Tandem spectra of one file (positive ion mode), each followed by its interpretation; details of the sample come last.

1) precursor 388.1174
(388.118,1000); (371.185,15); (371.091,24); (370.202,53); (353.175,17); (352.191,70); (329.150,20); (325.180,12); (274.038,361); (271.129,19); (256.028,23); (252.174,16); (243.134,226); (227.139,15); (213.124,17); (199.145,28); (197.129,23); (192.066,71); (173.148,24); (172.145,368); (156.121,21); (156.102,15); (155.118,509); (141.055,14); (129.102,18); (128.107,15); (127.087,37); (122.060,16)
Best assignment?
Candidate ion formulas, none certain: C15H22N3O7S+, score 0.84. Assuming C15H22N3O7S+: fragment formulas: 371.091 C15H19N2O7S+, 274.038 C10H12NO6S+, 256.028 C10H10NO5S+, 243.134 C11H19N2O4+, 199.145 C10H19N2O2+, 197.129 C10H17N2O2+, 192.066 C10H10NO3+, 172.145 C8H18N3O+, 155.118 C8H15N2O+, 127.087 C6H11N2O+. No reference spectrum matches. RT 2.7 min.

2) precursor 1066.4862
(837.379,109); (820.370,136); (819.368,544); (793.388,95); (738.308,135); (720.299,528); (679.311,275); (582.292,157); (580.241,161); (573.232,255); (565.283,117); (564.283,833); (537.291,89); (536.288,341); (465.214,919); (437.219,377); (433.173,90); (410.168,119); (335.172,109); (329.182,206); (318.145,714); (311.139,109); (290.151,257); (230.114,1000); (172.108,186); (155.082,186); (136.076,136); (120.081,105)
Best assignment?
Fragments with one fitting formula: 172.108 C7H14N3O2+, 155.082 C7H11N2O2+, 136.076 C8H10NO+, 120.081 C8H10N+. Formula: undetermined. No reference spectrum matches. RT 3.0 min.

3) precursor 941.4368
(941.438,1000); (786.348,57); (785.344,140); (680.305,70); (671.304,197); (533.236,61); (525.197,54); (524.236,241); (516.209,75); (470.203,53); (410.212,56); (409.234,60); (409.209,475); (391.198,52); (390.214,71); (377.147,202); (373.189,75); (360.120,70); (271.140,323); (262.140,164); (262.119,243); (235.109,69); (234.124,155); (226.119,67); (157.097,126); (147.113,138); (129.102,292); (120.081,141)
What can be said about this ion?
Fragments with one fitting formula: 157.097 C7H13N2O2+, 147.113 C6H15N2O2+, 129.102 C6H13N2O+, 120.081 C8H10N+. Commonly read as 120.081 (phenylalanine immonium), though other structures fit. Formula: undetermined. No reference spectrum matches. RT 2.9 min.

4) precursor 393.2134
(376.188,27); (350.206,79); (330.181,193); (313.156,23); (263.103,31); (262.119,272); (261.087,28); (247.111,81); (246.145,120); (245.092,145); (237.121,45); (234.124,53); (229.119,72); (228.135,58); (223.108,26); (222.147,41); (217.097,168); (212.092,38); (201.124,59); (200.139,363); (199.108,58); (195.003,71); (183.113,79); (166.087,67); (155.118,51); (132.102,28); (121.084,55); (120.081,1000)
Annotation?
Ion C19H29N4O5+, likely [M+H]+ of C19H28N4O5; structure open. Class: Polypeptides. RT 2.9 min.
Chance of each structure for C19H28N4O5 [M+H]+: Phe-Asn-Ile, CCC(C)C(NC(=O)C(CC(N)=O)NC(=O)C(N)Cc1ccccc1)C(=O)O (0.12); Phe-Asn-Leu, CC(C)CC(NC(=O)C(CC(N)=O)NC(=O)C(N)Cc1ccccc1)C(=O)O (0.04); not listed (0.84)
Peak formulas, by exact mass: 120.081 C8H10N+; 155.118 C8H15N2O+; 166.087 C9H12NO2+; 183.113 C9H15N2O2+; 199.108 C9H15N2O3+; 200.139 C9H18N3O2+; 201.124 C9H17N2O3+; 217.097 C12H13N2O2+; 228.135 C10H18N3O3+; 229.119 C10H17N2O4+; 234.124 C12H16N3O2+; 245.092 C13H13N2O3+; 246.145 C10H20N3O4+; 262.119 C13H16N3O3+; 330.181 C18H24N3O3+ loss of CH5NO2

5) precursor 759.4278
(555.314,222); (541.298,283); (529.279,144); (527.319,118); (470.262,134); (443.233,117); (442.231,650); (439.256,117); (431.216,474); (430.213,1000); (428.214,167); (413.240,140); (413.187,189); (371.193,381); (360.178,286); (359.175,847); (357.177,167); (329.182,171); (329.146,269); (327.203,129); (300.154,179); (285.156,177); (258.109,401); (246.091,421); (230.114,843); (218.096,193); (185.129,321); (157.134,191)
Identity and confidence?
Fragments with one fitting formula: 157.134 C8H17N2O+. Formula: undetermined. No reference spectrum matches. RT 2.8 min.

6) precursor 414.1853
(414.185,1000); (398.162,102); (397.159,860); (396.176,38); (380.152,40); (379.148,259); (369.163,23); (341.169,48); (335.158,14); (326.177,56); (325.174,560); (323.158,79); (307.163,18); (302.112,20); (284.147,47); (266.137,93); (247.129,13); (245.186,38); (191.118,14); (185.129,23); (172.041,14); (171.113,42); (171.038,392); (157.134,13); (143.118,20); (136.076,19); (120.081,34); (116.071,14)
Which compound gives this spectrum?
Losses from the precursor: NH3 to 397.159, H2O + NH3 to 379.148. Candidate ion formulas, none certain: C16H29N3NaO8+, score 0.45. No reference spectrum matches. RT 3.0 min.

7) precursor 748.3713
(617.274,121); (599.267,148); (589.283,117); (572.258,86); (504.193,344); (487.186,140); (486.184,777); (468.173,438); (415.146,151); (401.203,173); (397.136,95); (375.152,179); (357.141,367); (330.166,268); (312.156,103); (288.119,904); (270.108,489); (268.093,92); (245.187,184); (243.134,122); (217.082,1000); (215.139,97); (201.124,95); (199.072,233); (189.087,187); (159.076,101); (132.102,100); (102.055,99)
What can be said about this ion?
Fragments with one fitting formula: 159.076 C6H11N2O3+, 132.102 C6H14NO2+, 102.055 C4H8NO2+. Formula: undetermined. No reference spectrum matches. RT 2.8 min.

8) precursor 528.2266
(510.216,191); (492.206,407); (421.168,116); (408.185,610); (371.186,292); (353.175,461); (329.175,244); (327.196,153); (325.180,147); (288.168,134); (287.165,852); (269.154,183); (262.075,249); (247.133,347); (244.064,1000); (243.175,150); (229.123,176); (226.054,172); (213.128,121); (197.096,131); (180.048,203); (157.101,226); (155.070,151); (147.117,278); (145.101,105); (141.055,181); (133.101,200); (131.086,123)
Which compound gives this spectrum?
Ion formula probably C25H38NO9S+. RT 3.0 min.
Peak formulas, by exact mass: 131.086 C10H11+; 133.101 C10H13+; 141.055 C7H9O3+; 145.101 C11H13+; 147.117 C11H15+; 155.070 C8H11O3+; 157.101 C12H13+; 180.048 C9H10NOS+; 197.096 C14H13O+; 213.128 C15H17O+; 226.054 C10H12NO3S+; 229.123 C15H17O2+; 243.175 C17H23O+; 244.064 C10H14NO4S+; 247.133 C15H19O3+; 262.075 C10H16NO5S+; 269.154 C18H21O2+; 287.165 C18H23O3+; 325.180 C21H25O3+; 327.196 C21H27O3+; 329.175 C20H25O4+; 353.175 C22H25O4+; 371.186 C22H27O5+; 408.185 C21H30NO5S+; 421.168 C22H29O6S+; 492.206 C25H34NO7S+ loss of 2 H2O; 510.216 C25H36NO8S+ loss of H2O

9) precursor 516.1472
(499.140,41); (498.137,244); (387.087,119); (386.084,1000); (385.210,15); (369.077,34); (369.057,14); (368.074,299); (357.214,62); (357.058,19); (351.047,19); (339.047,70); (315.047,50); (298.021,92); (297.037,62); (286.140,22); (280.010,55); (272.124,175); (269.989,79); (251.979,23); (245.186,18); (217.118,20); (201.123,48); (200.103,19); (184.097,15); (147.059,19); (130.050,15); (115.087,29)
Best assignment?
Losses from the precursor: H2O to 498.137. Candidate ion formulas, none certain: C21H30N3O8S2+, score 0.15. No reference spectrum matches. RT 2.9 min.

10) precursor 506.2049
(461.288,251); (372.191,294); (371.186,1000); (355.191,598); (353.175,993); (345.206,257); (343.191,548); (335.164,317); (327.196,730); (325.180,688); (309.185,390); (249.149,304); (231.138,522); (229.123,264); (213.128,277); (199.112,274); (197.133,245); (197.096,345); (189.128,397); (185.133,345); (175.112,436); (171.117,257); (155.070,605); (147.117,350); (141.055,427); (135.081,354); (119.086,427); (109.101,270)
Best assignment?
Fragments with one fitting formula: 171.117 C13H15+, 155.070 C8H11O3+, 147.117 C11H15+, 141.055 C7H9O3+, 135.081 C9H11O+, 119.086 C9H11+, 109.101 C8H13+. Formula: undetermined. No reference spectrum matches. RT 2.9 min.

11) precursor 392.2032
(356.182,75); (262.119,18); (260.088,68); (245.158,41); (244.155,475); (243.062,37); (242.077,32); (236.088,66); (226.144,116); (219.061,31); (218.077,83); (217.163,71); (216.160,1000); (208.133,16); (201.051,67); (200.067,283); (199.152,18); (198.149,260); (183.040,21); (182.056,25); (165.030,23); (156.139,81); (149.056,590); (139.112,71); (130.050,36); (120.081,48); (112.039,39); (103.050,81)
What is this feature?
Fragments with one fitting formula: 156.139 C9H18NO+, 139.112 C9H15O+, 103.050 C3H7N2O2+. Formula: undetermined. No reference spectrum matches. RT 3.0 min.

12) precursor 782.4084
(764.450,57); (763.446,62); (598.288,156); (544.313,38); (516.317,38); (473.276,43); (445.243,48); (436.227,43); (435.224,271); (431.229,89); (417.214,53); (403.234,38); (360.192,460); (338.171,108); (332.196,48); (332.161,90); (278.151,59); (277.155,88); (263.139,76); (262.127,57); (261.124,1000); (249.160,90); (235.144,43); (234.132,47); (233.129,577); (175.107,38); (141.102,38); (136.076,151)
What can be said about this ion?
Ion C39H56N7O10+, likely [M+H]+ of C39H55N7O10; structure open. RT 3.0 min.
Chance of each structure for C39H55N7O10 [M+H]+: CCC(C)C(N)C(=O)NC(CCC(=O)O)C(=O)N1CCCC1C(=O)NC(Cc1ccc(O)cc1)C(=O)NC(Cc1ccc(O)cc1)C(=O)NC(C(N)=O)C(C)C (0.18); CC(C)CC(N)C(=O)NC(CC(N)=O)C(=O)NC(CC(C)C)C(=O)NC(Cc1ccc(O)cc1)C(=O)N1CCCC1C(=O)NC(Cc1ccc(O)cc1)C(=O)O (0.05); not listed (0.77)
Peak formulas, by exact mass: 136.076 C8H10NO+; 233.129 C13H17N2O2+; 235.144 C13H19N2O2+; 249.160 C14H21N2O2+; 261.124 C14H17N2O3+; 263.139 C14H19N2O3+; 277.155 C15H21N2O3+; 278.151 C14H20N3O3+; 332.161 C17H22N3O4+; 332.196 C18H26N3O3+; 338.171 C16H24N3O5+; 417.214 C21H29N4O5+; 598.288 C30H40N5O8+

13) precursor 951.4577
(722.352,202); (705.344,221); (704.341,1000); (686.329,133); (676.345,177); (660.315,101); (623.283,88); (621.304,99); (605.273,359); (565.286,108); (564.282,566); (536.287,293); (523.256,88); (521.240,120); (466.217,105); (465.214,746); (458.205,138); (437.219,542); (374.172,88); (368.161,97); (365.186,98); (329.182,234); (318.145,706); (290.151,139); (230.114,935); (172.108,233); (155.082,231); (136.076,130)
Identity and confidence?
Fragments with one fitting formula: 172.108 C7H14N3O2+, 155.082 C7H11N2O2+, 136.076 C8H10NO+. Formula: undetermined. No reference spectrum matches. RT 2.9 min.

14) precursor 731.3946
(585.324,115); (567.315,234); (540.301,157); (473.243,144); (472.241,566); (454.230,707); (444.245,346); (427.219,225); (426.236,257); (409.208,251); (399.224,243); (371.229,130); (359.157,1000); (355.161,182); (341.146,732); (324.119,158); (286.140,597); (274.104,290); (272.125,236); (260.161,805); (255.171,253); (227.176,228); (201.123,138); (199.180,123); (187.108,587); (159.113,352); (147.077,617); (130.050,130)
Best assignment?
Ion formula probably C31H55N8O12+. RT 2.8 min.
Peak formulas, by exact mass: 130.050 C5H8NO3+; 147.077 C5H11N2O3+; 159.113 C7H15N2O2+; 187.108 C8H15N2O3+; 199.180 C11H23N2O+; 201.123 C9H17N2O3+; 227.176 C12H23N2O2+; 255.171 C13H23N2O3+; 260.161 C11H22N3O4+; 274.104 C10H16N3O6+; 286.140 C12H20N3O5+; 324.119 C14H18N3O6+; 426.236 C19H32N5O6+; 585.324 C26H45N6O9+

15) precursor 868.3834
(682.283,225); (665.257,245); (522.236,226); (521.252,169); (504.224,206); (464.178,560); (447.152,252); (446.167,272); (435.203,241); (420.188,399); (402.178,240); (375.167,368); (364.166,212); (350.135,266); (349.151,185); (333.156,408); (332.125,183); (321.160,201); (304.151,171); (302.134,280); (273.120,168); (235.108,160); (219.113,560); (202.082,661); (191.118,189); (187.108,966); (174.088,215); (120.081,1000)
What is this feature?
Fragments with one fitting formula: 174.088 C6H12N3O3+, 120.081 C8H10N+. Commonly read as 120.081 (phenylalanine immonium), though other structures fit. Formula: undetermined. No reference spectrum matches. RT 2.8 min.

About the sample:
Source: Lysobacter sp. YR284
MS platform: Q Exactive
This injection: material: culture supernatant; strain: Lysobacter sp. YR284; medium: R2A; extract: methanol-water (1:1); method: C18 reverse phase, positive mode, Q Exactive
Title: Populus trees 153 microbial isolates
